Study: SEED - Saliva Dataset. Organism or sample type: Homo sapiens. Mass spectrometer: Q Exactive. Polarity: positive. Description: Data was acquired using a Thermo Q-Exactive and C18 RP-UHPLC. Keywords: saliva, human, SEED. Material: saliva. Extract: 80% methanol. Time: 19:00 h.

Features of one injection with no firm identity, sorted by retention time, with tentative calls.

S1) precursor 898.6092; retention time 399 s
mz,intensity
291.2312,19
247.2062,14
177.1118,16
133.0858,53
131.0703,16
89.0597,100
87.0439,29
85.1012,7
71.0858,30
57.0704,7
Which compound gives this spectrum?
Tentatively CCCCCCCCCc1ccc(OCCOCCOCCOCCOCCOCCOCCOCCOCCOCCOCCOCCOCCOCCOCCO)cc1 or a related isomer (C45H84O16, [M+NH4]+). Confidence 0.51.
Candidates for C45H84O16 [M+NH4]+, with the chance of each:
0.39 CCCCCCCCCc1ccc(OCCOCCOCCOCCOCCOCCOCCOCCOCCOCCOCCOCCOCCOCCOCCO)cc1
0.04 CCC(C)CCC(CC)c1ccc(OCCOCCOCCOCCOCCOCCOCCOCCOCCOCCOCCOCCOCCOCCOCCO)cc1
0.57 something else
Peak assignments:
291.2312 C19H31O2+
247.2062 C17H27O+
177.1118 C8H17O4+
133.0858 C6H13O3+
131.0703 C6H11O3+
89.0597 C4H9O2+
87.0439 C4H7O2+
85.1012 C6H13+
71.0858 C5H11+
57.0704 C4H9+

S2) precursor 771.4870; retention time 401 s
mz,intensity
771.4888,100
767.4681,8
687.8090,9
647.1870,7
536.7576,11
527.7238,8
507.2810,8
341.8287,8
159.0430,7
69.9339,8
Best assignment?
Composition C39H72NaO13+; not identified further. This ion alone may not settle the call.

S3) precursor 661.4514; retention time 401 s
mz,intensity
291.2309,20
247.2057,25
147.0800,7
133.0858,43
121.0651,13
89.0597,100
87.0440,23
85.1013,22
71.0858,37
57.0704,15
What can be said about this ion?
Tentatively CCCCCCCCCc1ccc(OCCOCCOCCOCCOCCOCCOCCOCCOCCOCCO)cc1 or a related isomer (C35H64O11, [M+H]+). Confidence 0.52.
Candidates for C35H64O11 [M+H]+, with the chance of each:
0.33 CCCCCCCCCc1ccc(OCCOCCOCCOCCOCCOCCOCCOCCOCCOCCO)cc1
0.08 CC(C)CC(C)CC(C)c1ccc(OCCOCCOCCOCCOCCOCCOCCOCCOCCOCCO)cc1
0.06 CC(C)C(C)CC(C)(C)c1ccc(OCCOCCOCCOCCOCCOCCOCCOCCOCCOCCO)cc1
0.04 CCCCCCC(C)(C)c1ccc(OCCOCCOCCOCCOCCOCCOCCOCCOCCOCCO)cc1
0.03 CCCCCCCCCc1ccccc1OCCOCCOCCOCCOCCOCCOCCOCCOCCOCCO
0.46 something else
Peak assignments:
291.2309 C19H31O2+
247.2057 C17H27O+
147.0800 C10H11O+
133.0858 C6H13O3+
121.0651 C8H9O+
89.0597 C4H9O2+
87.0440 C4H7O2+
85.1013 C6H13+
71.0858 C5H11+
57.0704 C4H9+

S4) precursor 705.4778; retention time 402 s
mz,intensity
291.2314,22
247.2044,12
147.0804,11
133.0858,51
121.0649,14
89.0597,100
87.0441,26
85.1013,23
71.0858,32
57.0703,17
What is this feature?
Tentatively CCCCCCCCCc1ccc(OCCOCCOCCOCCOCCOCCOCCOCCOCCOCCOCCO)cc1 or a related isomer (C37H68O12, [M+H]+). Likely class: Phenol ethers. Confidence 0.52.
Candidates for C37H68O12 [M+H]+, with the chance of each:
0.30 CCCCCCCCCc1ccc(OCCOCCOCCOCCOCCOCCOCCOCCOCCOCCOCCO)cc1
0.70 something else
Peak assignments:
291.2314 C19H31O2+
147.0804 C10H11O+
133.0858 C6H13O3+
121.0649 C8H9O+
89.0597 C4H9O2+
87.0441 C4H7O2+
85.1013 C6H13+
71.0858 C5H11+
57.0703 C4H9+

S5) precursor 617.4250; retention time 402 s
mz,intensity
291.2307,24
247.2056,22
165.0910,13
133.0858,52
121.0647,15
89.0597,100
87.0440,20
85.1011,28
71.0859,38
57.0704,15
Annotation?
[M+H]+ of C33H60O10, probably Nonoxynol-9, CCCCCCCCCc1ccc(OCCOCCOCCOCCOCCOCCOCCOCCOCCO)cc1. Confidence 0.75.
Candidates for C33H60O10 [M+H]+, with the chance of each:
0.75 Nonoxynol-9, CCCCCCCCCc1ccc(OCCOCCOCCOCCOCCOCCOCCOCCOCCO)cc1
0.04 CCC(C)CC(C)(CC)c1ccc(OCCOCCOCCOCCOCCOCCOCCOCCOCCO)cc1
0.21 something else
Peak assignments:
291.2307 C19H31O2+ (piece *CCOCCOc1ccc(CCCCCCCCC)cc1)
247.2056 C17H27O+ (piece *CCOc1ccc(CCCCCCCCC)cc1)
165.0910 C10H13O2+
133.0858 C6H13O3+ (piece *CCOCCOCCO)
121.0647 C8H9O+
89.0597 C4H9O2+ (piece *CCOCCO)
87.0440 C4H7O2+
85.1011 C6H13+ (piece *CCCCCC)
71.0859 C5H11+ (piece *CCCCC)
57.0704 C4H9+ (piece *CCCC)

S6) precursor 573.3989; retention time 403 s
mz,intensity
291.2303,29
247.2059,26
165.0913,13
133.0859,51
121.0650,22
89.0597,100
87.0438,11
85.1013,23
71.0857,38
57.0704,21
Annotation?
Tentatively CCCCCCCCCc1ccc(OCCOCCOCCOCCOCCOCCOCCOCCO)cc1 or a related isomer (C31H56O9, [M+H]+). Confidence 0.53.
Candidates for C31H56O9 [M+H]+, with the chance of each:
0.36 CCCCCCCCCc1ccc(OCCOCCOCCOCCOCCOCCOCCOCCO)cc1
0.04 CCCCCCC(C)(C)c1ccc(OCCOCCOCCOCCOCCOCCOCCOCCO)cc1
0.03 CCCCC(CCCC)c1ccc(OCCOCCOCCOCCOCCOCCOCCOCCO)cc1
0.57 something else
Peak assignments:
247.2059 C17H27O+
165.0913 C10H13O2+
121.0650 C8H9O+
87.0438 C4H7O2+
85.1013 C6H13+
71.0857 C5H11+
57.0704 C4H9+

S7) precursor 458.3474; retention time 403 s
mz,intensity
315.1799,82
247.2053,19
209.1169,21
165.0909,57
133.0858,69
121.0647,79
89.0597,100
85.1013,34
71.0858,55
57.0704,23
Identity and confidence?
Tentatively CCCCCCCCCc1ccc(OCCOCCOCCOCCOCCO)cc1 or a related isomer (C25H44O6, [M+NH4]+). Confidence 0.51.
Candidates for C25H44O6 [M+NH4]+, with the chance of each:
0.28 CCCCCCC(C)(C)c1ccc(OCCOCCOCCOCCOCCO)cc1
0.14 CCCCCCCCCc1ccc(OCCOCCOCCOCCOCCO)cc1
0.58 something else
Peak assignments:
315.1799 C16H27O6+ (loss of C9H21N)
247.2053 C17H27O+
209.1169 C12H17O3+
165.0909 C10H13O2+
121.0647 C8H9O+
85.1013 C6H13+
71.0858 C5H11+
57.0704 C4H9+

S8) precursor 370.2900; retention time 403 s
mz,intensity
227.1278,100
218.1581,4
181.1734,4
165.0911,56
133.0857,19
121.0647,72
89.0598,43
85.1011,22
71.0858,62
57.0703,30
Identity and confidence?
By mass alone: 133.0857 C6H13O3+, 121.0647 C8H9O+, 89.0598 C4H9O2+, 85.1011 C6H13+, 71.0858 C5H11+, 57.0703 C4H9+.

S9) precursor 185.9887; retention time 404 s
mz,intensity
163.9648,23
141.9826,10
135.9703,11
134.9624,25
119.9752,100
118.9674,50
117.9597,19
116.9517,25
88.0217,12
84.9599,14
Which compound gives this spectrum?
Likely inorganic or metal-containing ion. Confidence 0.80.

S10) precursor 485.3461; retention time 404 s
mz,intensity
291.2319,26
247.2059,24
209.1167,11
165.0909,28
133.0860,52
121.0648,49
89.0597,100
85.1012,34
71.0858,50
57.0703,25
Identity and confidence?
Tentatively CCCCCCCCCc1ccc(OCCOCCOCCOCCOCCOCCO)cc1 or a related isomer (C27H48O7, [M+H]+). Confidence 0.53.
Candidates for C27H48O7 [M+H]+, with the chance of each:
0.32 CCCCCCCCCc1ccc(OCCOCCOCCOCCOCCOCCO)cc1
0.12 CCCCCCC(C)(C)c1ccc(OCCOCCOCCOCCOCCOCCO)cc1
0.04 CCC(C)CCC(CC)c1ccc(OCCOCCOCCOCCOCCOCCO)cc1
0.52 something else
Peak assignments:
291.2319 C19H31O2+ (loss of C8H18O5)
247.2059 C17H27O+
209.1167 C12H17O3+
165.0909 C10H13O2+
121.0648 C8H9O+
85.1012 C6H13+
71.0858 C5H11+
57.0703 C4H9+

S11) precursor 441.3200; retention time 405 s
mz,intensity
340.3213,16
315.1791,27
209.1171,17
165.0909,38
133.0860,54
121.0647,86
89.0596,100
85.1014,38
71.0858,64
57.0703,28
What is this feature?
Tentatively CCCCCCCCCc1ccc(OCCOCCOCCOCCOCCO)cc1 or a related isomer (C25H44O6, [M+H]+). Confidence 0.52.
Candidates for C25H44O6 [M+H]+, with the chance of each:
0.28 CCCCCCCCCc1ccc(OCCOCCOCCOCCOCCO)cc1
0.14 CCCCCCC(C)(C)c1ccc(OCCOCCOCCOCCOCCO)cc1
0.58 something else
Peak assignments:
315.1791 C16H27O6+ (loss of C9H18)
209.1171 C12H17O3+
165.0909 C10H13O2+
121.0647 C8H9O+
85.1014 C6H13+
71.0858 C5H11+
57.0703 C4H9+

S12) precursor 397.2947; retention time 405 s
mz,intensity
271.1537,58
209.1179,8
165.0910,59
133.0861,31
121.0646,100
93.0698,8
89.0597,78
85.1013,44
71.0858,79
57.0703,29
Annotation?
Tentatively nonoxynol 4, CCCCCCCCCc1ccc(OCCOCCOCCOCCO)cc1 or a related isomer (C23H40O5, [M+H]+). Confidence 0.51.
Candidates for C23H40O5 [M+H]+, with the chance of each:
0.17 CCCCCCC(C)(C)c1ccc(OCCOCCOCCOCCO)cc1
0.15 nonoxynol 4, CCCCCCCCCc1ccc(OCCOCCOCCOCCO)cc1
0.68 something else
Peak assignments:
271.1537 C14H23O5+ (loss of C9H18)
209.1179 C12H17O3+ (loss of C11H24O2)
165.0910 C10H13O2+
121.0646 C8H9O+
93.0698 C7H9+
85.1013 C6H13+
71.0858 C5H11+
57.0703 C4H9+

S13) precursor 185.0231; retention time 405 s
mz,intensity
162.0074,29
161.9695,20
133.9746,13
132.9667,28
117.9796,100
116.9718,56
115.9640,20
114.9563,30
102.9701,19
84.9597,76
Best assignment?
Likely inorganic or metal-containing ion. Confidence 0.80.

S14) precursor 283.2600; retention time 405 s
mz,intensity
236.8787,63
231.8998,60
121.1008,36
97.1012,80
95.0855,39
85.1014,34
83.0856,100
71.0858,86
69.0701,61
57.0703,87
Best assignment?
By mass alone: 83.0856 C6H11+, 71.0858 C5H11+, 69.0701 C5H9+, 57.0703 C4H9+.

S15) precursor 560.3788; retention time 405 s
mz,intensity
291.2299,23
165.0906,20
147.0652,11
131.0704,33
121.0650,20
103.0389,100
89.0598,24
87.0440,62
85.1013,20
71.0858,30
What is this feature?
Tentatively CCCCCCCCCc1ccc(OCCOCCOCCOCCOCCOCCOCC(=O)O)cc1 or a related isomer (C29H50O9, [M+NH4]+). Confidence 0.52.
Candidates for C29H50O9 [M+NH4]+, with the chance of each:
0.36 CCCCCCCCCc1ccc(OCCOCCOCCOCCOCCOCCOCC(=O)O)cc1
0.08 CCC(C)CCC(CC)c1ccc(OCCOCCOCCOCCOCCOCCOCC(=O)O)cc1
0.56 something else
Peak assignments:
165.0906 C10H13O2+
147.0652 C6H11O4+
131.0704 C6H11O3+
121.0650 C8H9O+
103.0389 C4H7O3+
89.0598 C4H9O2+
87.0440 C4H7O2+
85.1013 C6H13+
71.0858 C5H11+

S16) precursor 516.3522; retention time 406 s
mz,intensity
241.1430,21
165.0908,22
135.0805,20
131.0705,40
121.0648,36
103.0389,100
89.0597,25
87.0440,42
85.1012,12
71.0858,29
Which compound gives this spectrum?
Tentatively CCCCCCCCCc1ccc(OCCOCCOCCOCCOCCOCC(=O)O)cc1 or a related isomer (C27H46O8, [M+NH4]+). Confidence 0.51.
Candidates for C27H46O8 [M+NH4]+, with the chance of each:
0.34 CCCCCCCCCc1ccc(OCCOCCOCCOCCOCCOCC(=O)O)cc1
0.03 CCCCCCC(C)(C)c1ccc(OCCOCCOCCOCCOCCOCC(=O)O)cc1 (in silico)
0.63 something else
Peak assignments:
241.1430 C13H21O4+
165.0908 C10H13O2+
135.0805 C9H11O+
131.0705 C6H11O3+
121.0648 C8H9O+
103.0389 C4H7O3+
87.0440 C4H7O2+
85.1012 C6H13+
71.0858 C5H11+

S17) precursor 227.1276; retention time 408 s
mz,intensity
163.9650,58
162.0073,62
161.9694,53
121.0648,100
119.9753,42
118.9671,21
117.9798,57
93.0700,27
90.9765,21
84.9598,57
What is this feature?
[M+H]+ of C12H18O4; best candidate, uncertain: 2-[2-(2-phenoxyethoxy)ethoxy]ethanol, OCCOCCOCCOc1ccccc1. Much of the strong signal is not assigned to this ion.

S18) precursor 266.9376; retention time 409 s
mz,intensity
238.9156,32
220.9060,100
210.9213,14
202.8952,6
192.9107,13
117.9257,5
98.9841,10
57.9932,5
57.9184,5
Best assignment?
Likely inorganic or metal-containing ion. Confidence 0.80.

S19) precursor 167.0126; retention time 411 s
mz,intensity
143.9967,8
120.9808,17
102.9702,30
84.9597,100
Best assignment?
Likely inorganic or metal-containing ion. Confidence 0.80.

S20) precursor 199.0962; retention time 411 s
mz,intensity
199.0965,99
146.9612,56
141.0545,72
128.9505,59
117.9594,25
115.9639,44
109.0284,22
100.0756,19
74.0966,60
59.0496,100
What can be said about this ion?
Composition C10H15O4+; not identified further. A better scan would help confirm this.

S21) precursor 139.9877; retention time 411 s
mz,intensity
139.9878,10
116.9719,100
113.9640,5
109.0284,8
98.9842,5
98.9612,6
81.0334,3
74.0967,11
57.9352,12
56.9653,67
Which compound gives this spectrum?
Likely inorganic or metal-containing ion. Confidence 0.80.

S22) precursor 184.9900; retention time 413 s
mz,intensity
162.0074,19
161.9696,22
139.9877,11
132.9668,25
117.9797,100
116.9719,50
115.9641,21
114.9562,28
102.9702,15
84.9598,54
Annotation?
Likely inorganic or metal-containing ion. Confidence 0.80.

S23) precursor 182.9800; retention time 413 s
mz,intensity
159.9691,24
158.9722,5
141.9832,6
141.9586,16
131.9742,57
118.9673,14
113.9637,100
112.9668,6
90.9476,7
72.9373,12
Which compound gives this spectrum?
Likely inorganic or metal-containing ion. Confidence 0.80.

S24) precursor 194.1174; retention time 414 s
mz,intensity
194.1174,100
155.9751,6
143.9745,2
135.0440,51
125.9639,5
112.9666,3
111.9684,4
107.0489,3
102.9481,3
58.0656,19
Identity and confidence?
Composition C11H16NO2+; not identified further. A better scan would help confirm this. Confidence 0.95.
Peak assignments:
194.1174 C11H16NO2+ (precursor)
135.0440 C8H7O2+ (loss of C3H9N)
107.0489 C7H7O+ (loss of C4H9NO)
58.0656 C3H8N+ (loss of C8H8O2)

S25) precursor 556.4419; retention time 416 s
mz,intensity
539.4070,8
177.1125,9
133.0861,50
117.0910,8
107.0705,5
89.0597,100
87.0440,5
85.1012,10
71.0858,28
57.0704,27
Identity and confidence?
Likely Octaethylene glycol monododecyl ether, CCCCCCCCCCCCOCCOCCOCCOCCOCCOCCOCCOCCO or a close isomer (C28H58O9, [M+NH4]+). Likely class: Organooxygen compounds. Confidence 0.74.
Candidates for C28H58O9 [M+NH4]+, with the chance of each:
0.74 Octaethylene glycol monododecyl ether, CCCCCCCCCCCCOCCOCCOCCOCCOCCOCCOCCOCCO
0.26 something else
Peak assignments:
177.1125 C8H17O4+
133.0861 C6H13O3+
117.0910 C6H13O2+
107.0705 C4H11O3+
89.0597 C4H9O2+
87.0440 C4H7O2+
85.1012 C6H13+
71.0858 C5H11+
57.0704 C4H9+

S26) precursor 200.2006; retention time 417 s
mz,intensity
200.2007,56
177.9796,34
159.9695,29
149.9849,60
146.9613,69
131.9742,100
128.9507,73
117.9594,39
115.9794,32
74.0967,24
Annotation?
Ion formula probably C12H26NO+. This spectrum alone may not be enough to confirm it. Much of the strong signal is not assigned to this ion.

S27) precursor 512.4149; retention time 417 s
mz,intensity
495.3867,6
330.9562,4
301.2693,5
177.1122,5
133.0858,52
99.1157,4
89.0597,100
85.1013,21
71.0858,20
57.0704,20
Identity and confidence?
Tentatively Dodecylheptaglycol, CCCCCCCCCCCCOCCOCCOCCOCCOCCOCCOCCO or a related isomer (C26H54O8, [M+NH4]+). Likely class: Organooxygen compounds. Confidence 0.53.
Candidates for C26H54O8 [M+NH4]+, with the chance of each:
0.53 Dodecylheptaglycol, CCCCCCCCCCCCOCCOCCOCCOCCOCCOCCOCCO
0.47 something else
Peak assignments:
177.1122 C8H17O4+
133.0858 C6H13O3+
89.0597 C4H9O2+
85.1013 C6H13+
71.0858 C5H11+
57.0704 C4H9+

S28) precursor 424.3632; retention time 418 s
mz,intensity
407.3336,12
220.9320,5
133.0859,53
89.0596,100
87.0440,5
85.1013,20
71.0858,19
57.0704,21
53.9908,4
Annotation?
Tentatively Laureth-5, CCCCCCCCCCCCOCCOCCOCCOCCOCCO or a related isomer (C22H46O6, [M+NH4]+). Confidence 0.68.
Candidates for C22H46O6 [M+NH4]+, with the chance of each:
0.68 Laureth-5, CCCCCCCCCCCCOCCOCCOCCOCCOCCO
0.07 CCCCCC(C)CCCCCOCCOCCOCCOCCOCCO
0.06 CCCCCCCCC(C)CCOCCOCCOCCOCCOCCO
0.03 CCCCCCC(C)CCCCOCCOCCOCCOCCOCCO
0.16 something else
Peak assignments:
87.0440 C4H7O2+
85.1013 C6H13+
71.0858 C5H11+
57.0704 C4H9+

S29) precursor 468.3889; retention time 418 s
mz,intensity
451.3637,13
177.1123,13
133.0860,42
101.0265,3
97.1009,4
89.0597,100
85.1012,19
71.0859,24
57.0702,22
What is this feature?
Tentatively Hexaethylene glycol monododecyl ether, CCCCCCCCCCCCOCCOCCOCCOCCOCCOCCO or a related isomer (C24H50O7, [M+NH4]+). Confidence 0.56.
Candidates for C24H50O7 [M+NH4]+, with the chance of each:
0.56 Hexaethylene glycol monododecyl ether, CCCCCCCCCCCCOCCOCCOCCOCCOCCOCCO
0.44 something else
Peak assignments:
451.3637 C24H51O7+ (loss of NH3)
85.1012 C6H13+
71.0859 C5H11+
57.0702 C4H9+

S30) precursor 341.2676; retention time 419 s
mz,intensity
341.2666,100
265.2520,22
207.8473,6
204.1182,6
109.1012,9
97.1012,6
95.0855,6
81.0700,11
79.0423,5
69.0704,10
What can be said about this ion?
Tentatively Triethylene Glycol Monododecyl Ether, CCCCCCCCCCCCOCCOCCOCCO or a related isomer (C18H38O4, [M+Na]+). This ion alone may not settle the call. Confidence 0.54.
Peak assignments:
341.2666 C18H38NaO4+ (precursor)
265.2520 C18H33O+ (loss of H5NaO3)
109.1012 C8H13+
97.1012 C7H13+
95.0855 C7H11+
81.0700 C6H9+
69.0704 C5H9+
